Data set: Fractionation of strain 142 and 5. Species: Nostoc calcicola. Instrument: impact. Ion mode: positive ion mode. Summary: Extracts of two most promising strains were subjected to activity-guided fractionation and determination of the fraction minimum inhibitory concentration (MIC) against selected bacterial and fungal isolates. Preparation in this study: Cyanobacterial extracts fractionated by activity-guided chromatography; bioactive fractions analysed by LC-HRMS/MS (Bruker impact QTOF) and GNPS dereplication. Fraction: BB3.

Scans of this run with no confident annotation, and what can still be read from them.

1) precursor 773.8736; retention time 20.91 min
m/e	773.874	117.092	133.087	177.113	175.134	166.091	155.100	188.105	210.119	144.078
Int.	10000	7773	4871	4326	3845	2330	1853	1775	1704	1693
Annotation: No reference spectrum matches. No confident formula.

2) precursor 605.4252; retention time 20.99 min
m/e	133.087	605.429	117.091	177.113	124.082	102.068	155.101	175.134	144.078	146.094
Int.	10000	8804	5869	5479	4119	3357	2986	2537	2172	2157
assignment	-	C30H62NaO10+ (precursor)	C6H13O2+	-	-	-	-	-	-	-
Annotation: [M+Na]+ of C30H62O10; a weak lead is Polidocanol, CCCCCCCCCCCCOCCOCCOCCOCCOCCOCCOCCOCCOCCO or something close to it. A better scan would help confirm this.
Structure candidates for C30H62O10 [M+Na]+, most likely first: 0.55 Polidocanol, CCCCCCCCCCCCOCCOCCOCCOCCOCCOCCOCCOCCOCCO; 0.45 none of these

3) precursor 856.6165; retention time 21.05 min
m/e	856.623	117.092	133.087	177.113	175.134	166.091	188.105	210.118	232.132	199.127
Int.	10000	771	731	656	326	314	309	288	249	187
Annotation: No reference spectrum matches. No confident formula.

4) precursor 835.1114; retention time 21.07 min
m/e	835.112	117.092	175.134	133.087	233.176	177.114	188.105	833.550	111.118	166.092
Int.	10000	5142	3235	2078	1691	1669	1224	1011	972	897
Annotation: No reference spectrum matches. No confident formula. Small ions: 111.118 C8H15+.

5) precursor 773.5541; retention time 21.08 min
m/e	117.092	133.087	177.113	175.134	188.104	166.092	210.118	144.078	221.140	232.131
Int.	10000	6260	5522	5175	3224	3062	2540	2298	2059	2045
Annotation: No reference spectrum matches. No confident formula.

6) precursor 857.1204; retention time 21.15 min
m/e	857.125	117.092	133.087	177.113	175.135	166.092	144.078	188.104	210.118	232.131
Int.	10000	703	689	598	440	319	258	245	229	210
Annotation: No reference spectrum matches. No confident formula.

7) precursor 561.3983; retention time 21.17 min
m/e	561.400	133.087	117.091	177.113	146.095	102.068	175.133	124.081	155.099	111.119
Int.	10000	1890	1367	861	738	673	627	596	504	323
assignment	C28H58NaO9+ (precursor)	-	C6H13O2+	-	-	-	-	-	-	C8H15+
Annotation: [M+Na]+ of C28H58O9; a weak lead is Octaethylene glycol monododecyl ether, CCCCCCCCCCCCOCCOCCOCCOCCOCCOCCOCCOCCO or something close to it.
Structure candidates for C28H58O9 [M+Na]+, most likely first: 0.52 Octaethylene glycol monododecyl ether, CCCCCCCCCCCCOCCOCCOCCOCCOCCOCCOCCOCCO; 0.48 none of these

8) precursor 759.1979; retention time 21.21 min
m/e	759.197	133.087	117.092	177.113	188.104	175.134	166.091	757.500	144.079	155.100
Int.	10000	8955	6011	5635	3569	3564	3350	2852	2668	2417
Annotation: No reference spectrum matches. No confident formula.

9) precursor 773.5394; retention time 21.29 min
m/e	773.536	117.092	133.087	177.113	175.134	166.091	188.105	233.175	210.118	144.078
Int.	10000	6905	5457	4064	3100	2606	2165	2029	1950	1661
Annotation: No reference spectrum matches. No confident formula.

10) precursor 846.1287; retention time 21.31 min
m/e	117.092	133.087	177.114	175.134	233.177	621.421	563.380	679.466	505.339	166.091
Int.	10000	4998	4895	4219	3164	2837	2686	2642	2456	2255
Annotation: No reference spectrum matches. No confident formula.

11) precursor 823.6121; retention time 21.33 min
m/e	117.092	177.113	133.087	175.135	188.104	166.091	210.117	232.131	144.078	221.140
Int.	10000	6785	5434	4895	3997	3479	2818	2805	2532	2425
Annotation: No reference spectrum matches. No confident formula.

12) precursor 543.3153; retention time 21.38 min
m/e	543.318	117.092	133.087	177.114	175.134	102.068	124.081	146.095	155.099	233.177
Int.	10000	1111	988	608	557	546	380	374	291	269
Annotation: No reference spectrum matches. No confident formula.

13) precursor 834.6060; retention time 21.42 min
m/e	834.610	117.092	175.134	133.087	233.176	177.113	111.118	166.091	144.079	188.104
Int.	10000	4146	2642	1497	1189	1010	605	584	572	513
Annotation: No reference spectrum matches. No confident formula. Small ions: 111.118 C8H15+.

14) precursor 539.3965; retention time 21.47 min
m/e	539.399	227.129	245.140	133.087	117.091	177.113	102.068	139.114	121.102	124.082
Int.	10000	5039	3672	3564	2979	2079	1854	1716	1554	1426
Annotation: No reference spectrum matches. No confident formula.

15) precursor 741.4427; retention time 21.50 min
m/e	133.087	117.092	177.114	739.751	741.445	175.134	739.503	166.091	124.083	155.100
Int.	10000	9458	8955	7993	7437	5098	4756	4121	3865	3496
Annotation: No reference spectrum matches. No confident formula.

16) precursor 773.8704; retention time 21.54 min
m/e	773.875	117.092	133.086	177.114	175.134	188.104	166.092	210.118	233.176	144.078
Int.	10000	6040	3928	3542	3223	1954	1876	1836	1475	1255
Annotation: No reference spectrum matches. No confident formula.

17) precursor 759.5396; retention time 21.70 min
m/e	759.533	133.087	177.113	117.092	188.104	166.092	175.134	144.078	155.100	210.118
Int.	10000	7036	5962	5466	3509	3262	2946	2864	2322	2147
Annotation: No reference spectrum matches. No confident formula.

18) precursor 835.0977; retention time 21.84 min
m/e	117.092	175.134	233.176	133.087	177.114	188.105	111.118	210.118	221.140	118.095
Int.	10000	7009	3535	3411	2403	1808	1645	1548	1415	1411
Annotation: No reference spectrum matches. No confident formula. Small ions: 111.118 C8H15+.

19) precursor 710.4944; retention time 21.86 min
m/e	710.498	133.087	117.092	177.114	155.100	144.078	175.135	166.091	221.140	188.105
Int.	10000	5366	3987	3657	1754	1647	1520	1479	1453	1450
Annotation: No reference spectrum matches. No confident formula.

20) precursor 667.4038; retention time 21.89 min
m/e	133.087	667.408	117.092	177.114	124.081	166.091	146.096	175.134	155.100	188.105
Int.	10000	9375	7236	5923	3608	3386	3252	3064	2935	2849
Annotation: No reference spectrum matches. No confident formula.

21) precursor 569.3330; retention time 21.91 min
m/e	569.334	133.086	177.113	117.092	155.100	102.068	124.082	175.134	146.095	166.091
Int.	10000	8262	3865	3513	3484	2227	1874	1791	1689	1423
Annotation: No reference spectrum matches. No confident formula.

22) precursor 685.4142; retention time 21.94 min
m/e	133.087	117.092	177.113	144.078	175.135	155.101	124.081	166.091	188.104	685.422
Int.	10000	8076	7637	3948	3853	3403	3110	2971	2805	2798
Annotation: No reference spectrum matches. No confident formula.

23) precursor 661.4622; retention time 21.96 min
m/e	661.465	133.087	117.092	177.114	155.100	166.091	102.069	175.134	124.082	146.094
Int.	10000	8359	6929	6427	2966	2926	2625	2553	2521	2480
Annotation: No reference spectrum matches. No confident formula.

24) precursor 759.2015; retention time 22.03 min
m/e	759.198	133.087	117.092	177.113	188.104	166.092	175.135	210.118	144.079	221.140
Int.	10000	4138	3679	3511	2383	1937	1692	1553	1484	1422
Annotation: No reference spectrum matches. No confident formula.

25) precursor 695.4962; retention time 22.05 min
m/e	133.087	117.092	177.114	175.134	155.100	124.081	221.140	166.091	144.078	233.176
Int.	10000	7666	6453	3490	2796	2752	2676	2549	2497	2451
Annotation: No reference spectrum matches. No confident formula.

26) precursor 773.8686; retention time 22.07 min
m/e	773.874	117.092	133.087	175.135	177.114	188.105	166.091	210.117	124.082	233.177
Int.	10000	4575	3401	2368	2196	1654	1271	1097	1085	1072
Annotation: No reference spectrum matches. No confident formula.

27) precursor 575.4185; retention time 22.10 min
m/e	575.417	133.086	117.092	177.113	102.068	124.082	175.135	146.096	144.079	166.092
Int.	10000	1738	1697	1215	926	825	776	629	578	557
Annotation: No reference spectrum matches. No confident formula.

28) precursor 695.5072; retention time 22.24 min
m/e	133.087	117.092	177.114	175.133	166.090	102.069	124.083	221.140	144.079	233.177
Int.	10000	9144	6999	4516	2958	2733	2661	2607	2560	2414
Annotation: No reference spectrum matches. No confident formula.

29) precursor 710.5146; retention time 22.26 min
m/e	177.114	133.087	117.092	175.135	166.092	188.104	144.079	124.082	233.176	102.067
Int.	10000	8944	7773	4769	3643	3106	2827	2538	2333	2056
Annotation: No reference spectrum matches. No confident formula.

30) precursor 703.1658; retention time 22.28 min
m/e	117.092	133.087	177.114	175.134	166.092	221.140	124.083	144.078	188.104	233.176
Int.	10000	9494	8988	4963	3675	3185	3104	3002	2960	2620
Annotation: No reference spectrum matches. No confident formula.
